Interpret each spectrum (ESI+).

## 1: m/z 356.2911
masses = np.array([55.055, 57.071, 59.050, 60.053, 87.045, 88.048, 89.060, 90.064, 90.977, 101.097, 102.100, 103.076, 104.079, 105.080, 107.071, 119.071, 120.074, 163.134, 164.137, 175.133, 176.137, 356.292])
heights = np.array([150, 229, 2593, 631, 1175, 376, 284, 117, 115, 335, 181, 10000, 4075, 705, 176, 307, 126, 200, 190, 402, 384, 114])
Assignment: Fragments with one fitting formula: 87.045 C4H7O2+, 59.050 C3H7O+. RT = 6 s

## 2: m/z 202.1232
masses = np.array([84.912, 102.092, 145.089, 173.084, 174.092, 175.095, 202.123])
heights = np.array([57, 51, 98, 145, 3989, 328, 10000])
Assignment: Tentatively 6-ethoxy-2,4-dimethylquinoline, CCOc1ccc2nc(C)cc(C)c2c1 (C13H15NO, [M+H]+). Class: Quinolines and derivatives. RT = 10 s.
Peak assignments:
m/z 174.092 C11H12NO+
m/z 202.123 C13H16NO+ (precursor)
Possible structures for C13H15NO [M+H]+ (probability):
6-ethoxy-2,4-dimethylquinoline, CCOc1ccc2nc(C)cc(C)c2c1 67%
not listed 33%

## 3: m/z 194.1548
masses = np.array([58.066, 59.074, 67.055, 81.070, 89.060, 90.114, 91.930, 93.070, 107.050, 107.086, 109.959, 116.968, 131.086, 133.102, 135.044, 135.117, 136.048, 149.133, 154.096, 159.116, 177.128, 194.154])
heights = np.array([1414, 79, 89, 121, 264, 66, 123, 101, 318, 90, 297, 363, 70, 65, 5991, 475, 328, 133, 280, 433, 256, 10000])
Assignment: Ion C12H20NO+, likely [M+H]+ of C12H19NO; structure open. RT = 14 s

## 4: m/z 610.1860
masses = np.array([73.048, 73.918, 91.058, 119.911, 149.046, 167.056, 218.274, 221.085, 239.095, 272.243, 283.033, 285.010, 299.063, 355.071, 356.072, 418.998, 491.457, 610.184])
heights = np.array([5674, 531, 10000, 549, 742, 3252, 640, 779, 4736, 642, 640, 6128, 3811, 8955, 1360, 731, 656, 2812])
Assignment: Reads as siloxane background ion. RT = 22 s

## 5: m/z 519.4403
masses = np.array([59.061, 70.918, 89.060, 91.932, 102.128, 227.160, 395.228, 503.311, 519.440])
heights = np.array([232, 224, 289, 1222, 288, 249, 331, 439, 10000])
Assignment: Composition C31H60NaO4+; not identified further. Another ion of the same compound would help confirm this. RT = 30 s

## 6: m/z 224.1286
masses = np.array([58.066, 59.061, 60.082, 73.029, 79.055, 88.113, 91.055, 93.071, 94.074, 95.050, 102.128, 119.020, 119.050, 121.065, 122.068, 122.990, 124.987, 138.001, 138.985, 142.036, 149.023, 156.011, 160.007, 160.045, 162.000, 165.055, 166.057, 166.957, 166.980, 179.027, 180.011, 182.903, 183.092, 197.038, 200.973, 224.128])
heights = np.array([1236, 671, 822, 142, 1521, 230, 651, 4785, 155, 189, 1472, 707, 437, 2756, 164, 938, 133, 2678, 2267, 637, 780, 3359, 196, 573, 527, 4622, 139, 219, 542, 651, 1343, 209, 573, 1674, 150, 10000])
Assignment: Ion formula probably C12H18NO3+. RT = 31 s

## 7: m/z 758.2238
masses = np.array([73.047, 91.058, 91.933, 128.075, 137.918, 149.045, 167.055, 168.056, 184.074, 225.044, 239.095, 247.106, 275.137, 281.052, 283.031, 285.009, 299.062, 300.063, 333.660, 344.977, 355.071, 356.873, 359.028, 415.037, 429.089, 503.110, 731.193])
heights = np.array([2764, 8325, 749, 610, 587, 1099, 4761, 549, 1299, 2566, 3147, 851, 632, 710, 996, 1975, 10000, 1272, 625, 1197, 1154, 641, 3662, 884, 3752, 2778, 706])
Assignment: Reads as siloxane background ion. RT = 39 s

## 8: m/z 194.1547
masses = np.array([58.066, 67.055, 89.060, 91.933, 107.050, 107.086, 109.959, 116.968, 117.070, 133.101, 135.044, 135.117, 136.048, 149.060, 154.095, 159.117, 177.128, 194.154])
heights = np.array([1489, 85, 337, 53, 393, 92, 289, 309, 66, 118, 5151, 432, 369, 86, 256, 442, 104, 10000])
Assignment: Ion C12H20NO+, likely [M+H]+ of C12H19NO; structure open. RT = 41 s

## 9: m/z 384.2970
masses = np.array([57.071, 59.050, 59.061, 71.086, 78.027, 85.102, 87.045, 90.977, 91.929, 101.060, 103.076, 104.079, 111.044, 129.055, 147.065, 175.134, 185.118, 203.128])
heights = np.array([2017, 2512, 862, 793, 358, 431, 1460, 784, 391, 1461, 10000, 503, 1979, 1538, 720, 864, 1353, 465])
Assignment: Ion formula probably C18H42NO7+. RT = 43 s.
Peak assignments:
m/z 57.071 C4H9+
m/z 59.050 C3H7O+
m/z 71.086 C5H11+
m/z 85.102 C6H13+
m/z 87.045 C4H7O2+
m/z 101.060 C5H9O2+
m/z 103.076 C5H11O2+
m/z 111.044 C6H7O2+
m/z 129.055 C6H9O3+
m/z 147.065 C6H11O4+
m/z 175.134 C9H19O3+
m/z 185.118 C10H17O3+
m/z 203.128 C10H19O4+
Possible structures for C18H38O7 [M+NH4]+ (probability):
COCCOCC(COCCOC)(COCCOC)COC(C)(C)C 4%
CCCCOCCOCCOCOCOCCOCCOCCCC (in silico) 4%
CCCCCOCCOCCOCCOCCOCCOCCOC 4%
not listed 88%

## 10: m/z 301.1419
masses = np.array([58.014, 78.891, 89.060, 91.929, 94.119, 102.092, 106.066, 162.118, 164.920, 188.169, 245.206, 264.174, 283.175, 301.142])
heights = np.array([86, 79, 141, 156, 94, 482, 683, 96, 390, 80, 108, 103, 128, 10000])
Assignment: Fragments with one fitting formula: 106.066 C7H8N+, 89.060 C4H9O2+. Possible markers: 89.060 (polyethylene glycol unit). RT = 43 s

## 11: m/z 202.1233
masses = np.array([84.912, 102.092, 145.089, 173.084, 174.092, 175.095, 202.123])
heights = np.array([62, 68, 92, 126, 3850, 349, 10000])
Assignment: Tentatively 6-ethoxy-2,4-dimethylquinoline, CCOc1ccc2nc(C)cc(C)c2c1 (C13H15NO, [M+H]+). RT = 52 s.
Peak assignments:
m/z 174.092 C11H12NO+
m/z 202.123 C13H16NO+ (precursor)
Possible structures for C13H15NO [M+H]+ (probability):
6-ethoxy-2,4-dimethylquinoline, CCOc1ccc2nc(C)cc(C)c2c1 66%
not listed 34%

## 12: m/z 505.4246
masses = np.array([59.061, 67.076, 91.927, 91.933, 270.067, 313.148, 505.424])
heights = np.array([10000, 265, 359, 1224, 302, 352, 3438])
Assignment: Composition C30H58NaO4+; not identified further. Another ion of the same compound would help confirm this. Some main peaks are unassigned, so the spectrum may be mixed. RT = 59 s

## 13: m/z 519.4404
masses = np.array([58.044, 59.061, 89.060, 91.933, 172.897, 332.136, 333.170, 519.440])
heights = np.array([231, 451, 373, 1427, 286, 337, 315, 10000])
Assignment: Ion formula probably C31H60NaO4+. Another ion of the same compound would help confirm this. RT = 64 s

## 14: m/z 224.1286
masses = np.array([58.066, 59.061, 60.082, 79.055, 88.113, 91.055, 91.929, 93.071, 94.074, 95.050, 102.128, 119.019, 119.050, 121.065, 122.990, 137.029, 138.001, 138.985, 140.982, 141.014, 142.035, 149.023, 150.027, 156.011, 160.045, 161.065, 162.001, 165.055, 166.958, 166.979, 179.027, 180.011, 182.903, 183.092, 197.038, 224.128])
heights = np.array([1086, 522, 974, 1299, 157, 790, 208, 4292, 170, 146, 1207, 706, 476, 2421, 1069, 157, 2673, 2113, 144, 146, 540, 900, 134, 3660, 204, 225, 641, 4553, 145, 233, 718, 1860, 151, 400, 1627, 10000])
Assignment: Ion formula probably C12H18NO3+. RT = 66 s

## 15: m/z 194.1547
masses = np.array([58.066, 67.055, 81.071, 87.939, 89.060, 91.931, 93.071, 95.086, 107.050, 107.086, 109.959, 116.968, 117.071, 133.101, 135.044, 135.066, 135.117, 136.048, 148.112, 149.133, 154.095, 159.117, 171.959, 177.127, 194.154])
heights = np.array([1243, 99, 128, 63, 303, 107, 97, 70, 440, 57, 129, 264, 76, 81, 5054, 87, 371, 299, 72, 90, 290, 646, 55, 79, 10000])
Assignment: Ion C12H20NO+, likely [M+H]+ of C12H19NO; structure open. RT = 67 s

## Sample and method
Sample origin: Homo sapiens
Instrument: Q-Exactive
Preparation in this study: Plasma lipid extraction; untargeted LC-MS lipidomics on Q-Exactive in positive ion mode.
Clinical group: early-stage lung cancer
Material: plasma
Method: positive mode LC-MS, Q-Exactive
Data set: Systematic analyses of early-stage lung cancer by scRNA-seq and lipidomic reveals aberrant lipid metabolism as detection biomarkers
